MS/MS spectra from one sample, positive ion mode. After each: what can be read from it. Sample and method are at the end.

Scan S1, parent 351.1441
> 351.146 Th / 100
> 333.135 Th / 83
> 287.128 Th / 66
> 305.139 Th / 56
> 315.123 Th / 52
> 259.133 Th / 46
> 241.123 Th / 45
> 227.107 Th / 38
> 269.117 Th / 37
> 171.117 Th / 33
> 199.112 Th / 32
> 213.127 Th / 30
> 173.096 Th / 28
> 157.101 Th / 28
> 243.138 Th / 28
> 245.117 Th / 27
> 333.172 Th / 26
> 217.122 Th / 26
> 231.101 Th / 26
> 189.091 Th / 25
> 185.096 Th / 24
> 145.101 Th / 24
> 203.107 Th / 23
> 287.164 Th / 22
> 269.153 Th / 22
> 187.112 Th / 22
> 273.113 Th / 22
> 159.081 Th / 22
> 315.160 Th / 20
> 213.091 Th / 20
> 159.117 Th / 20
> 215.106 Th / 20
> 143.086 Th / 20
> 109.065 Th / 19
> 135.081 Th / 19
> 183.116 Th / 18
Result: Small ions: 171.117 C13H15+, 159.117 C12H15+, 143.086 C11H11+, 135.081 C9H11O+, 109.065 C7H9O+. It comes off at 4.5 min.

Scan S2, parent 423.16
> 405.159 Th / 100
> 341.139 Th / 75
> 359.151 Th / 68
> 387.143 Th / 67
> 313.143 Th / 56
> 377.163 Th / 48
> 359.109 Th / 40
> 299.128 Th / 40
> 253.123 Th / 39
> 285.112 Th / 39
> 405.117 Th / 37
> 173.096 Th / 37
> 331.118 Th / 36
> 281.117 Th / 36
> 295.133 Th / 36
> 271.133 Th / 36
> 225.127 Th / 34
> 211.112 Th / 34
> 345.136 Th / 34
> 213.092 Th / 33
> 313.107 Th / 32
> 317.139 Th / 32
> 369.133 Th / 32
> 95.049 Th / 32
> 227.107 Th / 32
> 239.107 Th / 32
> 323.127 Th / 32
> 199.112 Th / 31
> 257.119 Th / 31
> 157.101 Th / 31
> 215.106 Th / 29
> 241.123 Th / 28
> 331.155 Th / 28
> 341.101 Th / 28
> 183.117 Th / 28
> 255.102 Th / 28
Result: Small ions: 95.049 C6H7O+. It comes off at 4.4 min.

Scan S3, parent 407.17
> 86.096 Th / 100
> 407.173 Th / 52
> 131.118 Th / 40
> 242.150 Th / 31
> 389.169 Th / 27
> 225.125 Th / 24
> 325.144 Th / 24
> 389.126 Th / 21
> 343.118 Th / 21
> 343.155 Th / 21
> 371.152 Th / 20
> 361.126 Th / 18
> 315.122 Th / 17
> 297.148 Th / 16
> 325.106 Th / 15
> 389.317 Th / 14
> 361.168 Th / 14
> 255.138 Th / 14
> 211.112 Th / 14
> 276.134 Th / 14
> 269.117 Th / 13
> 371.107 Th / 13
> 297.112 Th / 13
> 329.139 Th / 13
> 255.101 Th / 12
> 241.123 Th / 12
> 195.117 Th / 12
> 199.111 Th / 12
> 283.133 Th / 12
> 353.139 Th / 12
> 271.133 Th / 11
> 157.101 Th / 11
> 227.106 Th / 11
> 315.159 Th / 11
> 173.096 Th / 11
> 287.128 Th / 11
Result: Small ions: 131.118 C6H15N2O+, 86.096 C5H12N+. It comes off at 4.4 min.

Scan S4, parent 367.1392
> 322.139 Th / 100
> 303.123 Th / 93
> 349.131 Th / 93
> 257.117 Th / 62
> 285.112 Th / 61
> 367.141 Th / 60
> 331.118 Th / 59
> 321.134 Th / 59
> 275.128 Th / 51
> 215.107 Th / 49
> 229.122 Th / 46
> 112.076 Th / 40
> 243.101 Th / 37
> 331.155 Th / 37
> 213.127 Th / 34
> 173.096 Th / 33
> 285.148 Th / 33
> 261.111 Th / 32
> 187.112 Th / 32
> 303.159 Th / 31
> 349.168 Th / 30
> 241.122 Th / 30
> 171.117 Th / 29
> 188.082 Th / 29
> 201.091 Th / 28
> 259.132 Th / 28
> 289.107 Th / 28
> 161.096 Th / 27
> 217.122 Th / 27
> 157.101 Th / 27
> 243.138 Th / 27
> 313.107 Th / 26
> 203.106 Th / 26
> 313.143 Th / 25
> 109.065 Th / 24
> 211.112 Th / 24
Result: Small ions: 171.117 C13H15+, 112.076 C6H10NO+, 109.065 C7H9O+. It comes off at 4.3 min.

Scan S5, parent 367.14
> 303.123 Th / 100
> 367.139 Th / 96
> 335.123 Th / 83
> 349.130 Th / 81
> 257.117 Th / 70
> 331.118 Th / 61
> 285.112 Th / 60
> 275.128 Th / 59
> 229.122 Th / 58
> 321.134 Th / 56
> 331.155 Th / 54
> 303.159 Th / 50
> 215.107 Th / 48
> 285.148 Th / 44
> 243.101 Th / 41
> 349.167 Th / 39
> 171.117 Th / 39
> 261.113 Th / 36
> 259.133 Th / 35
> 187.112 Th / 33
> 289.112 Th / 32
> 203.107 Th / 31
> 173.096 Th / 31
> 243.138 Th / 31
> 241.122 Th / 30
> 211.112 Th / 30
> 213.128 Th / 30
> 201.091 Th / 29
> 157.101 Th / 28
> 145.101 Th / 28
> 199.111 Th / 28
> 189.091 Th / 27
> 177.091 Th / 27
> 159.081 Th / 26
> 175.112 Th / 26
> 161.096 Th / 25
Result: Small ions: 171.117 C13H15+. It comes off at 4.5 min.

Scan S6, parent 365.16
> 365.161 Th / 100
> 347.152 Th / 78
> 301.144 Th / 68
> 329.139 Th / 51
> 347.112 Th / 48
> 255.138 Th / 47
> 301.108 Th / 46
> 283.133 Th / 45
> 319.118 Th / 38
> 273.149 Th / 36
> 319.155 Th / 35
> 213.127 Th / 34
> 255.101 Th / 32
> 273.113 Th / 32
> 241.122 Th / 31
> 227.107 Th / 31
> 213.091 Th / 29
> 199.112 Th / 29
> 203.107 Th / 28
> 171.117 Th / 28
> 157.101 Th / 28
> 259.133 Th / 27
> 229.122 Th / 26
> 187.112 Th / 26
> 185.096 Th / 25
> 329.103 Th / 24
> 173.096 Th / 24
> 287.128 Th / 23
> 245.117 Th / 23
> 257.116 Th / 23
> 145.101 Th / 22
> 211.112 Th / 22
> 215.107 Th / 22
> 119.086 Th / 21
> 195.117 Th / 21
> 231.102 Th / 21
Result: Small ions: 171.117 C13H15+, 119.086 C9H11+. It comes off at 4.6 min.

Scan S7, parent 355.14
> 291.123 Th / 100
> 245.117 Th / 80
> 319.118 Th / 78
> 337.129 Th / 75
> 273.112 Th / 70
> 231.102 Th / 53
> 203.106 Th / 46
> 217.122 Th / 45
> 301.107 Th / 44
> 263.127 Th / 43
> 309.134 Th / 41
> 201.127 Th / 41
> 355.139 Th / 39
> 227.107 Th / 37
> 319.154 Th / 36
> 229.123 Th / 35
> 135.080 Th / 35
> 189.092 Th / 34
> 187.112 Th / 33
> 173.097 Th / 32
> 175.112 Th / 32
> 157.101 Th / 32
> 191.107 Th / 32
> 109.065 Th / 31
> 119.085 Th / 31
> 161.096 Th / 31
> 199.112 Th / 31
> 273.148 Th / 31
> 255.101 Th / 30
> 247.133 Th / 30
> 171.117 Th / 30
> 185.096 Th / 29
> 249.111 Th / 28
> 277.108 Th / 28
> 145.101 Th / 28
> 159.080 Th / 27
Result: Small ions: 171.117 C13H15+, 135.080 C9H11O+, 119.085 C9H11+, 109.065 C7H9O+. It comes off at 4.3 min.

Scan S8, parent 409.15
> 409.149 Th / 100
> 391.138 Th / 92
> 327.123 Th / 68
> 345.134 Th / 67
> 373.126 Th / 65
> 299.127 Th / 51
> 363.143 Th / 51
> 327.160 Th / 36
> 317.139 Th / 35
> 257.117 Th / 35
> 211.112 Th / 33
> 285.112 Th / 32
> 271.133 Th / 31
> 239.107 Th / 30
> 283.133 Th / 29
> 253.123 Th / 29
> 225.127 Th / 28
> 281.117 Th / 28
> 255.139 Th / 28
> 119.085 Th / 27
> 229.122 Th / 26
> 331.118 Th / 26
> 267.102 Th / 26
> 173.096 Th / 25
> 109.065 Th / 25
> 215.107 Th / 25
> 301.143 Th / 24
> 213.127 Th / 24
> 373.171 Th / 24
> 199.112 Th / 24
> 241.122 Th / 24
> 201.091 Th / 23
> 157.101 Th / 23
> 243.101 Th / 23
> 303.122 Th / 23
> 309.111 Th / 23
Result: Small ions: 119.085 C9H11+, 109.065 C7H9O+. It comes off at 4.4 min.

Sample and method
Source given for the study: environmental samples
MS platform: Q Exactive
Material: seawater dissolved organic matter
Method: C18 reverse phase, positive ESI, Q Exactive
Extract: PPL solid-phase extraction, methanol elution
Latitude and longitude as deposited: 34.85 N, 121.41 W
Data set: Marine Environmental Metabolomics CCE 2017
